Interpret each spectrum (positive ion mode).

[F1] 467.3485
76.0395	24	C2H6NO2+
158.0815	12	C7H12NO3+
161.1325	9	C12H17+
175.1487	9	C13H19+
201.1643	16	C15H21+
321.2573	15	C24H33+
339.2687	15	C24H35O+
414.3000	100	C26H40NO3+ loss of 2 H2O + NH3
415.3038	31
432.3110	21	C26H42NO4+ loss of H2O + NH3
Result: [M+NH4]+ of C26H43NO5; probably Glycoursodeoxycholic acid, CC(CCC(=O)NCC(=O)O)C1CCC2C3C(O)CC4CC(O)CCC4(C)C3CCC12C or a near isomer. Class: Steroids and steroid derivatives. Estimated probability 0.80. Elutes at 4.4 min.

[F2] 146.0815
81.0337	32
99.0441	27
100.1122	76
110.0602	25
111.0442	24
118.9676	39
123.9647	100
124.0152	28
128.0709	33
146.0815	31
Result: Ion formula probably C6H12NO3+. This ion alone may not settle the call. Elutes at 4.7 min.

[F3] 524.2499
215.1067	13	C14H15O2+
243.1378	11	C16H19O2+
267.1744	32	C19H23O+
268.1777	7
285.1850	100	C19H25O2+
286.1884	25
303.1954	5	C19H27O3+
331.1907	45	C20H27O4+
332.1939	12
461.2162	7	C25H33O8+ loss of CH5NO2
Result: Ion C26H38NO10+, likely [M+NH4]+ of C26H34O10; structure open. Class: Prenol lipids. Estimated probability 0.89. Elutes at 4.3 min.

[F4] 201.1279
88.9686	6
128.9511	25
131.9747	5
145.0651	28	C10H9O+ loss of C4H8
145.1015	7	C11H13+ loss of C3H4O
146.9617	7
158.9615	7
173.0965	56	C12H13O+ loss of C2H4
174.0996	6
201.1280	100	precursor
Result: Ion formula probably C14H17O+. May be an in-source fragment. Estimated probability 0.70. Elutes at 4.5 min.

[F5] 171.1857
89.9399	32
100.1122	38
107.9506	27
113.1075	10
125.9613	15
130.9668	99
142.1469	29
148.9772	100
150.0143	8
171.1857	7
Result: Composition C10H23N2+; not identified further. A better scan would help confirm this. Much of the strong signal is not assigned to this ion. Elutes at 4.6 min.

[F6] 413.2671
64.9777	8
89.0599	15
90.9767	13
95.0855	11	C7H11+
119.0859	11	C9H11+
133.0862	7
142.9386	12
179.1438	9	C12H19O+
261.1454	7
413.2653	100	precursor
Result: Ion C24H38NaO4+, likely [M+Na]+ of C24H38O4; structure open. A better scan would help confirm this. Estimated probability 0.88. Elutes at 4.7 min.
Possible structures for C24H38O4 [M+Na]+ (probability): 12-Ketolithocholic acid, CC(CCC(=O)O)C1CCC2C3CCC4CC(O)CCC4(C)C3CC(=O)C12C 0.07 | 7alpha-hydroxy-3-oxo-5beta-cholan-24-oate, CC(CCC(=O)O)C1CCC2C3C(O)CC4CC(=O)CCC4(C)C3CCC12C 0.06 | CC(CCC(=O)O)C1CCC2C3CC(=O)C4CC(O)CCC4(C)C3CCC12C 0.06 | not listed 0.81

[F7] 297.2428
81.0701	55	C6H9+
95.0856	73	C7H11+
98.0601	95
109.1014	58	C8H13+
121.1014	32	C9H13+
163.1482	34	C12H19+
169.0650	50
184.8892	33
227.0704	100
279.2324	56	C18H31O2+ loss of H2O
Result: Composition C18H33O3+; not identified further. Estimated probability 0.99. Elutes at 4.7 min.

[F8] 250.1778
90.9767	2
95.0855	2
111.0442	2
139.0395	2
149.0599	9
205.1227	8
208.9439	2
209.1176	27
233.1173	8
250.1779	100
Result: Composition C13H25NNaO2+; not identified further. This ion alone may not settle the call. Elutes at 4.1 min.

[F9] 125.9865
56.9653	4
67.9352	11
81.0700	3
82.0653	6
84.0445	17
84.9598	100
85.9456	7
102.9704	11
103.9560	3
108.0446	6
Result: Probably not a sample metabolite as such: calcium adduct ion, CaC3H4NO2+. Estimated probability 0.65. Elutes at 4.6 min.

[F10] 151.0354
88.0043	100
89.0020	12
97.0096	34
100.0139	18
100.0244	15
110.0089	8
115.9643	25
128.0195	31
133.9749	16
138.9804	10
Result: Probably not a sample metabolite as such: magnesium adduct ion, MgC5H7N2O2+. A better scan would help confirm this. Estimated probability 0.77. Elutes at 4.7 min.

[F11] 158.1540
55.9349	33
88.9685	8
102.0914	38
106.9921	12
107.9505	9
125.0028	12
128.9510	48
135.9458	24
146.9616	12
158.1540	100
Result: Ion C9H20NO+, likely [M+H]+ of C9H19NO; structure open. Much of the strong signal is not assigned to this ion. Elutes at 4.1 min.

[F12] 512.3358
60.0812	6	C3H10N+
86.0965	17	C5H12N+
104.1071	100	C5H14NO+
105.1105	5
125.0001	5	C2H6O4P+
184.0737	100	C5H15NO4P+
185.0770	5
494.3245	3
512.3361	7	precursor
Result: A weak lead: LPC 16:0;O, C24H50NO8P, [M+H]+. Estimated probability 0.99. Elutes at 4.1 min.

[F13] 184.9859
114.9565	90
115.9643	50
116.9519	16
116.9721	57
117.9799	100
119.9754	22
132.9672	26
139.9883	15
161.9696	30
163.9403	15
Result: Reads as inorganic or metal-containing ion. Estimated probability 0.80. Elutes at 4.4 min.

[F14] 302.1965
81.0700	23	C6H9+
84.0445	27	C4H6NO+
95.0855	25	C7H11+
102.0551	25	C4H8NO2+
113.0599	65	C6H9O2+
130.0502	100	C5H8NO3+
148.0608	95	C5H10NO4+ from *NC(CCC(=O)O)C(=O)O
200.1474	24
200.1650	27	C11H22NO2+
208.8834	26
Result: Likely Glu-C10:0, CCCCCCCCCC(=O)NC(CCC(=O)O)C(=O)O (C15H27NO5, [M+H]+). Estimated probability 0.78. Elutes at 4.2 min.
Possible structures for C15H27NO5 [M+H]+ (probability): Glu-C10:0, CCCCCCCCCC(=O)NC(CCC(=O)O)C(=O)O 0.78 | not listed 0.22

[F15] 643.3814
76.0396	100	C2H6NO2+
85.0649	13	C5H9O+
141.0187	15	C6H5O4+
149.1327	9	C11H17+
321.2579	15	C24H33+
339.2682	17	C24H35O+
414.3014	40	C26H40NO3+
432.3113	80	C26H42NO4+
433.3131	32
450.3208	11	C26H44NO5+
Result: Tentatively Glycochenodeoxycholic acid 3-glucuronide, CC(CCC(=O)NCC(=O)O)C1CCC2C3C(O)CC4CC(OC5OC(C(=O)O)C(O)C(O)C5O)CCC4(C)C3CCC12C or a related isomer (C32H51NO11, [M+NH4]+). Class: Steroids and steroid derivatives. Estimated probability 0.52. Elutes at 4.2 min.
Possible structures for C32H51NO11 [M+NH4]+ (probability): Glycochenodeoxycholic acid 3-glucuronide, CC(CCC(=O)NCC(=O)O)C1CCC2C3C(O)CC4CC(OC5OC(C(=O)O)C(O)C(O)C5O)CCC4(C)C3CCC12C 0.33 | not listed 0.67

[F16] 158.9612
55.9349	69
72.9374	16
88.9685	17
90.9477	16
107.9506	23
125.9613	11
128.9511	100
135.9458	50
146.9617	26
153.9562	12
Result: Reads as inorganic or metal-containing ion. Estimated probability 0.80. Elutes at 4.4 min.

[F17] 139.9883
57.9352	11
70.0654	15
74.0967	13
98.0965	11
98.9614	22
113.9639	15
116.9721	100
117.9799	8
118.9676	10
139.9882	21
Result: Reads as inorganic or metal-containing ion. Estimated probability 0.80. Elutes at 4.2 min.

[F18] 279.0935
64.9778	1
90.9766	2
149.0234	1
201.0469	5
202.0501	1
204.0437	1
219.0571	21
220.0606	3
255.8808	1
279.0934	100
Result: Ion formula probably C18H16OP+. Elutes at 4.2 min.

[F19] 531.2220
91.8881	6
199.0218	5	C6H8NaO6+
202.0402	3
309.1828	57	C19H26NaO2+
310.1858	11
355.1881	100	C20H28NaO4+
356.1924	19
447.2031	4	C24H31O8+ loss of C2H5NaO2
482.2078	4
531.2213	52	precursor
Result: Ion C26H36NaO10+, likely [M+Na]+ of C26H36O10; structure open. Estimated probability 0.88. Elutes at 4.6 min.

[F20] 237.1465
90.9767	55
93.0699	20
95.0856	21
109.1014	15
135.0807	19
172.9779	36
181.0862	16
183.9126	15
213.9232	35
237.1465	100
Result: Composition C12H22NaO3+; not identified further. This ion alone may not settle the call. Elutes at 4.1 min.

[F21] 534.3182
86.0966	10	C5H12N+
104.1071	100	C5H14NO+
110.9041	5
146.9820	12	C2H5NaO4P+
184.0739	16
345.9482	5
420.0034	5
433.4859	5
475.2425	12	C21H41NaO8P+ loss of C3H9N
507.9874	5
Result: A weak lead: LPC 16:0;O, C24H50NO8P, [M+Na]+. Estimated probability 0.93. Elutes at 4.1 min.

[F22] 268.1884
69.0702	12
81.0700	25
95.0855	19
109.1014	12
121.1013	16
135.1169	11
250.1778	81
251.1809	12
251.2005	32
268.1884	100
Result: Precursor loses H2O to 250.1778. Low-mass fragments fit 69.0702 C5H9+. No confident formula. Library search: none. Elutes at 4.1 min.

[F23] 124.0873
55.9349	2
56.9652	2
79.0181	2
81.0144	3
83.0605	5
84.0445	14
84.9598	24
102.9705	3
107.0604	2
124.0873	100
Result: Ion formula probably C6H10N3+. This spectrum alone may not be enough to confirm it. Elutes at 4.7 min.

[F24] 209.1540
57.0704	6	C4H9+
84.9599	2
117.9598	7
125.0966	2	C8H13O+ loss of C5H8O
151.1119	11	C10H15O+ loss of C3H6O
153.0913	7	C9H13O2+ loss of C4H8
167.1545	2
181.1593	2	C12H21O+ loss of CO
193.1230	2	C12H17O2+ loss of CH4
209.1540	100	precursor
Result: Ion C13H21O2+, likely [M+H]+ of C13H20O2; structure open. Estimated probability 0.84. Elutes at 4.7 min.

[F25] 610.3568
76.0396	58	C2H6NO2+
81.0702	8	C6H9+
95.0857	8	C7H11+
135.1174	8	C10H15+
149.1328	13	C11H17+
187.1490	9	C14H19+
323.2735	31	C24H35+
341.2838	34	C24H37O+
416.3161	100	C26H42NO3+
417.3194	29
Result: Tentatively CC(CCC(=O)NCC(=O)O)C1CCC2C3CCC4CC(OC5OC(C(=O)O)C(O)C(O)C5O)CCC4(C)C3CCC12C or a related isomer (C32H51NO10, [M+H]+). Class: Steroids and steroid derivatives. Estimated probability 0.52. Elutes at 4.5 min.
Possible structures for C32H51NO10 [M+H]+ (probability): CC(CCC(=O)NCC(=O)O)C1CCC2C3CCC4CC(OC5OC(C(=O)O)C(O)C(O)C5O)CCC4(C)C3CCC12C 0.33 | CC(CCC(=O)NCC(=O)O)C1CCC2C3CCC4CC(OC(=O)C(O)C(O)C(O)C(O)C=O)CCC4(C)C3CCC12C (in silico) 0.04 | not listed 0.63

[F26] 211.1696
67.0546	54	C5H7+
69.0702	46	C5H9+
81.0701	59	C6H9+
83.0856	42	C6H11+
95.0856	100	C7H11+
97.1013	34	C7H13+
109.1014	89	C8H13+
119.0857	47
133.1015	44	C10H13+ loss of C3H10O2
175.1485	83	C13H19+ loss of 2 H2O
Result: Likely the lipid FA 13:1;O (C13H24O3, [M+H-H2O]+). Estimated probability 0.73. Elutes at 4.1 min.

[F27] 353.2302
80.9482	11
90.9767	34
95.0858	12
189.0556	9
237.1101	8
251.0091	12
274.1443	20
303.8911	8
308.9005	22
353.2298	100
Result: Ion formula probably C18H34NaO5+. A better scan would help confirm this. Elutes at 4.6 min.

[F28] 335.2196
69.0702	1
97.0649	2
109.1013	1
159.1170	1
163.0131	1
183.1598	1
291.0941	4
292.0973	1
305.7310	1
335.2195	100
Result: Ion formula probably C18H32NaO4+. A better scan would help confirm this. Elutes at 4.5 min.

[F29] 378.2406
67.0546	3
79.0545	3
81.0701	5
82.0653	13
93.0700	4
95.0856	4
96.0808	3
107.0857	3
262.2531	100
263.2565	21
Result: Composition C18H37NO5P+; not identified further. Much of the strong signal is not assigned to this ion. Elutes at 4.4 min.

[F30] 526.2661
85.0285	15	C4H5O2+
113.0234	9	C5H5O3+
141.0185	51	C6H5O4+
191.1070	52	C12H15O2+
205.1226	52	C13H17O2+
217.1223	11	C14H17O2+
245.1536	25	C16H21O2+
287.2005	100	C19H27O2+
288.2039	22
463.2326	26	C25H35O8+ loss of CH5NO2
Result: Ion C26H40NO10+, likely [M+NH4]+ of C26H36O10; structure open. Class: Prenol lipids. Estimated probability 0.88. Elutes at 4.6 min.

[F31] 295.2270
67.0546	21	C5H7+
81.0701	23	C6H9+
90.9767	58
93.0699	23	C7H9+
95.0856	27	C7H11+
107.0856	21	C8H11+
151.1119	24	C10H15O+
158.9641	24
277.2164	81	C18H29O2+ loss of H2O
295.2267	100	precursor
Result: Ion C18H31O3+, likely [M+H]+ of C18H30O3; structure open. Estimated probability 0.83. Elutes at 4.4 min.

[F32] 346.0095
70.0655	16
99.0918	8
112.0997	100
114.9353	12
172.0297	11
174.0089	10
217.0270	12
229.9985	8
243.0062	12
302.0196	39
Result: Probably not a sample metabolite as such: iron adduct ion, FeC10H14N2O8+. A better scan would help confirm this. Estimated probability 0.70. Elutes at 4.1 min.

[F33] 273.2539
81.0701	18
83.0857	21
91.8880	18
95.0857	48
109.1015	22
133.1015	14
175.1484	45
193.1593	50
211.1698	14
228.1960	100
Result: Precursor loses C2H7N to 228.1960. Low-mass fragments fit 109.1015 C8H13+, 95.0857 C7H11+, 83.0857 C6H11+, 81.0701 C6H9+. Ranked ion formulas (unconfirmed): C15H33N2O2+ 0.18. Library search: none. Elutes at 4.1 min.

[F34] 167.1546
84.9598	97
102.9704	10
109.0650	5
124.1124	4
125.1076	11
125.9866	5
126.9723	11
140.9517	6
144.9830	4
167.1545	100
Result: Ion formula probably C10H19N2+. This spectrum alone may not be enough to confirm it. Much of the strong signal is not assigned to this ion. Elutes at 4.5 min.

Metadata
Sample origin: Homo sapiens
Instrument: Q Exactive
Study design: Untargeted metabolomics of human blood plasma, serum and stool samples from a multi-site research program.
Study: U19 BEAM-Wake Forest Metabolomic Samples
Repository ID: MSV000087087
